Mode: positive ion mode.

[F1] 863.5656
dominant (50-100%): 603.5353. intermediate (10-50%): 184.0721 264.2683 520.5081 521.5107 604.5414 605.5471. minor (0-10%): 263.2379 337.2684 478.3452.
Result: Likely formula C45H83O13P ([M+H]+, ion C45H84O13P+). Class: Glycerophospholipids. A better scan would help confirm this. Estimated probability 0.78. tR 473 s.
Peak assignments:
603.5353 C39H71O4+
605.5471 C39H73O4+

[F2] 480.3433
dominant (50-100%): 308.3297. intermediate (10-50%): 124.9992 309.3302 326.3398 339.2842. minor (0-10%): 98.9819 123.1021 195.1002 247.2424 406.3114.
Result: Tentative composition C24H51NO6P+. Class: Glycerophospholipids. Estimated probability 0.80. tR 475 s.
Peak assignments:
124.9992 C2H6O4P+
247.2424 C18H31+
308.3297 C21H42N+
326.3398 C21H44NO+

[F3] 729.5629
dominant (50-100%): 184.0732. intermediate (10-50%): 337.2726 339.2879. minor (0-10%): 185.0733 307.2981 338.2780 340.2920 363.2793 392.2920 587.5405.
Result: Tentative composition C41H79NO7P+. The selected precursor is its M+1 isotope peak. Estimated probability 0.64. tR 476 s.

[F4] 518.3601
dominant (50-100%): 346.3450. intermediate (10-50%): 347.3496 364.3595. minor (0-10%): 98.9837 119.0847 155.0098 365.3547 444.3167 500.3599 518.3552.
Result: A weak lead: LPE O-22:3, C27H52NO6P, [M+H]+. A better scan would help confirm this. Estimated probability 0.69. tR 477 s.
Peak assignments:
119.0847 C9H11+
155.0098 C3H8O5P+
346.3450 C24H44N+
518.3552 C27H53NO6P+ (precursor)

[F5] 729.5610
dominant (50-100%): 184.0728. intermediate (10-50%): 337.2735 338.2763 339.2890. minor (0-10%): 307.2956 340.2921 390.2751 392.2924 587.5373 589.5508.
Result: The ion is C41H79NO7P+. Class: Glycerophospholipids. The selected precursor is its M+1 isotope peak. Estimated probability 0.96. tR 480 s.

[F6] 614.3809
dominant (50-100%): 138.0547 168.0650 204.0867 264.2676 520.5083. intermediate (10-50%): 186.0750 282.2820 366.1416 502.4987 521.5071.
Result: Low-mass fragments fit 138.0547 C7H8NO2+. tR 484 s.

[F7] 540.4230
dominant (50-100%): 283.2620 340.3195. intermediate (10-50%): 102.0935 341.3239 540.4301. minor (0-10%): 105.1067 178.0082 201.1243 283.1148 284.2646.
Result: Tentative composition C31H58NO6+. A better scan would help confirm this. Estimated probability 0.87. tR 488 s.
Peak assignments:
283.2620 C18H35O2+
340.3195 C21H42NO2+
540.4301 C31H58NO6+ (precursor)

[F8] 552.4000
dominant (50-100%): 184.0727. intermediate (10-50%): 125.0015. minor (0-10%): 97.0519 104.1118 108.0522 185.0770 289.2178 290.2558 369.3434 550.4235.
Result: A weak lead: PC O-20:0, C28H58NO7P, [M+H]+. Estimated probability 0.56. tR 490 s.

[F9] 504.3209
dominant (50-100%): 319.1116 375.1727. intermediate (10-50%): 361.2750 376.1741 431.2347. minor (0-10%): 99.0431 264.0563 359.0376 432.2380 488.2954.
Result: Tentatively CC(C)(C)c1cc2c(c(C(C)(C)C)c1)OP(=O)(O)Oc1c(cc(C(C)(C)C)cc1C(C)(C)C)C2 (C29H43O4P, [M+NH4]+). A better scan would help confirm this. Estimated probability 0.57. tR 491 s.
Ranked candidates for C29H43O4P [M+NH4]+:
CC(C)(C)c1cc2c(c(C(C)(C)C)c1)OP(=O)(O)Oc1c(cc(C(C)(C)C)cc1C(C)(C)C)C2, p=0.57
none of these, p=0.43
Peak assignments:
361.2750 C26H35N+•
375.1727 C21H28O4P+
431.2347 C25H36O4P+ (loss of C4H11N)

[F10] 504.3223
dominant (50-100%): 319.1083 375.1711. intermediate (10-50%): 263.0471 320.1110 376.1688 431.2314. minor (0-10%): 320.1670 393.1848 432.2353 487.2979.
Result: Tentatively CC(C)(C)c1cc2c(c(C(C)(C)C)c1)OP(=O)(O)Oc1c(cc(C(C)(C)C)cc1C(C)(C)C)C2 (C29H43O4P, [M+NH4]+). Estimated probability 0.60. tR 494 s.
Ranked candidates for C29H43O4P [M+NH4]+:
CC(C)(C)c1cc2c(c(C(C)(C)C)c1)OP(=O)(O)Oc1c(cc(C(C)(C)C)cc1C(C)(C)C)C2, p=0.60
none of these, p=0.40
Peak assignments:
263.0471 C13H12O4P+
319.1083 C17H20O4P+
375.1711 C21H28O4P+
487.2979 C29H44O4P+ (loss of NH3)

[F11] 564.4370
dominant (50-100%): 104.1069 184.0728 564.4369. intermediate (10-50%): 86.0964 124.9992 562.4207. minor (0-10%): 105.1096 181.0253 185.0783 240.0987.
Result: A weak lead: LPC O-22:1, C30H62NO6P, [M+H]+. Estimated probability 0.94. tR 513 s.
Peak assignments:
86.0964 C5H12N+
104.1069 C5H14NO+
124.9992 C2H6O4P+
181.0253 C5H10O5P+
240.0987 C8H19NO5P+
564.4369 C30H63NO6P+ (precursor)

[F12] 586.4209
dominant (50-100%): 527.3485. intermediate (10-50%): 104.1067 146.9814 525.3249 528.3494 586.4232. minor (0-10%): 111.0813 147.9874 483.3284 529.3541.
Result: Probably LPC O-22:1, C30H62NO6P, as [M+Na]+. Estimated probability 0.76. tR 513 s.
Peak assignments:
104.1067 C5H14NO+
146.9814 C2H5NaO4P+
527.3485 C27H53NaO6P+ (loss of C3H9N)
586.4232 C30H62NNaO6P+ (precursor)

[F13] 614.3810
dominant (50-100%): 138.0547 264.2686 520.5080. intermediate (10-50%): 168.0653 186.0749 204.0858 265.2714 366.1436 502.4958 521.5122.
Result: Low-mass fragments fit 168.0653 C8H10NO3+, 138.0547 C7H8NO2+. tR 516 s.

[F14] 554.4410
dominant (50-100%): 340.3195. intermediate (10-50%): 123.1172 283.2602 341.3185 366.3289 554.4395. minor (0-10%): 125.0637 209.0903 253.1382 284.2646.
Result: The ion is C32H60NO6+. Class: Fatty Acyls. A better scan would help confirm this. Estimated probability 0.94. tR 519 s.
Peak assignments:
123.1172 C9H15+
340.3195 C21H42NO2+
554.4395 C32H60NO6+ (precursor)

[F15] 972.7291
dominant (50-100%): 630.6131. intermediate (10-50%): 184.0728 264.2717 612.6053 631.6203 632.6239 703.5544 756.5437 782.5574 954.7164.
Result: Tentative composition C54H102NO13+. tR 522 s.

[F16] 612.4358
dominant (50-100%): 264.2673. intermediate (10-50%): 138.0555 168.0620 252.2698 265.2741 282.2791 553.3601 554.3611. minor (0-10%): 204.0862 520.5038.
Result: A weak lead: LPC O-24:2, C32H64NO6P, [M+Na]+. Another ion of the same compound would help confirm this. Estimated probability 0.88. tR 526 s.
Peak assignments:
138.0555 C7H8NO2+
168.0620 C6H11NNaO3+
264.2673 C18H34N+
282.2791 C18H36NO+
553.3601 C29H55NaO6P+ (loss of C3H9N)

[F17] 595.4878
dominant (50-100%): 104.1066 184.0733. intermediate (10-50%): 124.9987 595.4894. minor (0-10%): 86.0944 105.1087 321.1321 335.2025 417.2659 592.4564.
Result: Likely formula C32H68NO6P ([M+H]+, ion C32H69NO6P+). Class: Glycerophospholipids. The selected precursor is its M+1 isotope peak. Estimated probability 0.90. tR 531 s.

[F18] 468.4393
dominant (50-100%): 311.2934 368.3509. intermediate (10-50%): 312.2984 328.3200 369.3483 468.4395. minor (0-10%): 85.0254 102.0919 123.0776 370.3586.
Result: Likely CCCCCCCCCCCCCCCCCC(=O)OCCN1C(C)(C)CC(O)CC1(C)C or a close isomer (C29H57NO3, [M+H]+). Class: Fatty Acyls. A better scan would help confirm this. Estimated probability 0.71. tR 533 s.
Ranked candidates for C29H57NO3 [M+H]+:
CCCCCCCCCCCCCCCCCC(=O)OCCN1C(C)(C)CC(O)CC1(C)C, p=0.71
none of these, p=0.29
Peak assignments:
102.0919 C5H12NO+
311.2934 C20H39O2+
328.3200 C20H42NO2+
368.3509 C23H46NO2+
468.4395 C29H58NO3+ (precursor)

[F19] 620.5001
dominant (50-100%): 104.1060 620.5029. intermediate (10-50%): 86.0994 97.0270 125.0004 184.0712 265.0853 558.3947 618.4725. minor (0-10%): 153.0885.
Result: A weak lead: LPC O-26:1, C34H70NO6P, [M+H]+. tR 533 s.

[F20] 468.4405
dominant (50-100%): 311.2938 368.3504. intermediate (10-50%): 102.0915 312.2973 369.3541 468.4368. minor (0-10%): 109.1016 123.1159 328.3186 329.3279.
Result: Tentatively CCCCCCCCCCCCCCCCCC(=O)OCCN1C(C)(C)CC(O)CC1(C)C or a related isomer (C29H57NO3, [M+H]+). Class: Fatty Acyls. Estimated probability 0.61. tR 535 s.
Ranked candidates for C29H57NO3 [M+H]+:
CCCCCCCCCCCCCCCCCC(=O)OCCN1C(C)(C)CC(O)CC1(C)C, p=0.61
none of these, p=0.39
Peak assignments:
102.0915 C5H12NO+
109.1016 C8H13+
123.1159 C9H15+
311.2938 C20H39O2+
368.3504 C23H46NO2+
468.4368 C29H58NO3+ (precursor)

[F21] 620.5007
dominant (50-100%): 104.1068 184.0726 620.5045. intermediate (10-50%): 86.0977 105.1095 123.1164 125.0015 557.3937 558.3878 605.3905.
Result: Low-mass fragments fit 123.1164 C9H15+, 104.1068 C5H14NO+. tR 538 s.

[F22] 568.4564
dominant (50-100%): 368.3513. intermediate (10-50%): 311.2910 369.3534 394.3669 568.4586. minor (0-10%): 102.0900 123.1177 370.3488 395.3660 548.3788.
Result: Likely formula C33H61NO6 ([M+H]+, ion C33H62NO6+). A better scan would help confirm this. Estimated probability 0.81. tR 538 s.
Ranked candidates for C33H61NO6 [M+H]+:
CCCCCCCCCCCCCCCCCC(=O)OCCN1C(C)(C)CC(OC(=O)CCC(=O)O)CC1(C)C (in silico), p=0.18
none of these, p=0.82
Peak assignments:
368.3513 C23H46NO2+
394.3669 C25H48NO2+
568.4586 C33H62NO6+ (precursor)

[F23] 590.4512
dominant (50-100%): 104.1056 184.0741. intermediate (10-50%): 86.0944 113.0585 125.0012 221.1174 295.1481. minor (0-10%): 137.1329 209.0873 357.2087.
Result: Low-mass fragments fit 137.1329 C10H17+. tR 544 s.

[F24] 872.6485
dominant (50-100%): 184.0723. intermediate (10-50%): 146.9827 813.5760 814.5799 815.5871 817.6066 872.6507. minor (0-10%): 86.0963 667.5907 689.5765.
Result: Tentative composition C52H91NO7P+. A better scan would help confirm this. Estimated probability 0.69. tR 545 s.
Peak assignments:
86.0963 C5H12N+
813.5760 C49H82O7P+ (loss of C3H9N)
817.6066 C49H86O7P+ (loss of C3H5N)
872.6507 C52H91NO7P+ (precursor)

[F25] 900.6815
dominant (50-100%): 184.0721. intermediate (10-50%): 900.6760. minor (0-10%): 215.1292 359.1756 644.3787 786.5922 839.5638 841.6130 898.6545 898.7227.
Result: Probably PC O-46:8, C54H94NO7P, as [M+H]+. Estimated probability 0.74. tR 548 s.
Peak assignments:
359.1756 C21H28O3P+
786.5922 C51H81NO3P+
900.6760 C54H95NO7P+ (precursor)

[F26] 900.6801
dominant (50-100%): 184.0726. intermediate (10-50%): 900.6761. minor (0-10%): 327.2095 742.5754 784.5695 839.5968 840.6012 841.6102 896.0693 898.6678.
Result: Tentative composition C54H95NO7P+. A better scan would help confirm this. Estimated probability 0.72. tR 553 s.
Peak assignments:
327.2095 C25H27+
742.5754 C42H81NO7P+
841.6102 C51H86O7P+ (loss of C3H9N)
900.6761 C54H95NO7P+ (precursor)

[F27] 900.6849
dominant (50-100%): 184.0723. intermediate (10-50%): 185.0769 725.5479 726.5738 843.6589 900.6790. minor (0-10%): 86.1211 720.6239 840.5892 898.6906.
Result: Probably PC O-46:8, C54H94NO7P, as [M+H]+. A better scan would help confirm this. Estimated probability 0.71. tR 556 s.
Peak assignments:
720.6239 C41H87NO6P+
725.5479 C42H78O7P+
843.6589 C52H92O6P+ (loss of C2H3NO)
900.6790 C54H95NO7P+ (precursor)

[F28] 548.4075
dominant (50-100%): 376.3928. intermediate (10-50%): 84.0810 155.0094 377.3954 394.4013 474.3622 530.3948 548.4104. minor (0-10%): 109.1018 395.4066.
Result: A weak lead: LPE O-24:2, C29H58NO6P, [M+H]+. A better scan would help confirm this. Estimated probability 0.62. tR 570 s.
Peak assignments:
84.0810 C5H10N+
109.1018 C8H13+
155.0094 C3H8O5P+
376.3928 C26H50N+
530.3948 C29H57NO5P+ (loss of H2O)
548.4104 C29H59NO6P+ (precursor)

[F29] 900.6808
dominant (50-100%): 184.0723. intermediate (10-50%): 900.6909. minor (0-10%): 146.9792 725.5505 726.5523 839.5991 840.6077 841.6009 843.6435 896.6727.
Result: Probably PC O-46:8, C54H94NO7P, as [M+H]+. Estimated probability 0.74. tR 576 s.

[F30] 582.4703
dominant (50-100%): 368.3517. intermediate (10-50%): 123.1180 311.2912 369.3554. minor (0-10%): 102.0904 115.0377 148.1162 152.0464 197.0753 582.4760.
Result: Tentative composition C34H64NO6+. A better scan would help confirm this. Estimated probability 0.77. tR 578 s.
Peak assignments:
102.0904 C5H12NO+
368.3517 C23H46NO2+
582.4760 C34H64NO6+ (precursor)

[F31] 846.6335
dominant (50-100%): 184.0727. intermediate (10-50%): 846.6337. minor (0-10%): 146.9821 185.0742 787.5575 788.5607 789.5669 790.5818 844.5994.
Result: A weak lead: PC O-42:7, C50H88NO7P, [M+H]+. A better scan would help confirm this. Estimated probability 0.64. tR 580 s.
Peak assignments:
788.5607 C46H79NO7P+ (loss of C4H10)
846.6337 C50H89NO7P+ (precursor)

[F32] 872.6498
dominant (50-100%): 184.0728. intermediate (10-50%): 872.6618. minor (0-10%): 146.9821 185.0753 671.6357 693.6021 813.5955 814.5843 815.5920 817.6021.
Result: A weak lead: PC O-44:8, C52H90NO7P, [M+H]+. A better scan would help confirm this. Estimated probability 0.67. tR 581 s.
Peak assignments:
815.5920 C49H84O7P+ (loss of C3H7N)

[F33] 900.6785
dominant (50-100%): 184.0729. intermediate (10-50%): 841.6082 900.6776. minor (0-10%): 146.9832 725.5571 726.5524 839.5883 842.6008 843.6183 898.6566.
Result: A weak lead: PC O-46:8, C54H94NO7P, [M+H]+. A better scan would help confirm this. Estimated probability 0.69. tR 582 s.
Peak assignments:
146.9832 C4H4O4P+
841.6082 C51H86O7P+ (loss of C3H9N)
842.6008 C50H85NO7P+ (loss of C4H10)
900.6776 C54H95NO7P+ (precursor)

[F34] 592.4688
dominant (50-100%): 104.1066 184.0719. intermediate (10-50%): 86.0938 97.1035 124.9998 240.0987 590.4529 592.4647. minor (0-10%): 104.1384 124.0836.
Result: The ion is C32H67NO6P+. tR 584 s.

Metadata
Organism or sample type: Homo sapiens
MS platform: maXis
This injection: method: Bruker maXis Impact II, C18 reversed-phase LC-MS/MS; material: sputum; clinical group: cystic fibrosis; extract: ethyl acetate and methanol
Title: Longitudinal CF Sputum Samples
Tags: Cystic Fibrosis
